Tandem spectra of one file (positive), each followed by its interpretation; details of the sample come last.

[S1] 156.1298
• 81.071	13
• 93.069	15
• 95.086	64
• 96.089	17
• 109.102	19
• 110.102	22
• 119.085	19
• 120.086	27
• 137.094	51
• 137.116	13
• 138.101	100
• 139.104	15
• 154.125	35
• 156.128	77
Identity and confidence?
Unknown. RT = 1.7 min

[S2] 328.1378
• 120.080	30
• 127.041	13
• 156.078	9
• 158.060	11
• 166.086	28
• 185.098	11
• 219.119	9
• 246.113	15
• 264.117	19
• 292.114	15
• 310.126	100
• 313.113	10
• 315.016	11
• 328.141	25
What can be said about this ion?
The ion is C15H22NO7+. This scan alone may not settle the call. RT = 0.7 min

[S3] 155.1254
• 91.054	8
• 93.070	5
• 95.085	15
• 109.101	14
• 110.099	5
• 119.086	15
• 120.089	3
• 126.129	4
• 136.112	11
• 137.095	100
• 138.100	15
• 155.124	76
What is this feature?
Tentative composition C9H16NO+. What was isolated is the M+1 isotope of that ion. RT = 1.6 min

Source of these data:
Organism: Homo sapiens
Acquired on: maXis impact HD
Material: stool (fecal swab)
Method: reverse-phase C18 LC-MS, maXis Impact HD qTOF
Extract: 90% ethanol-water
Data set: American Gut Phase 1 - Metabolomics
MassIVE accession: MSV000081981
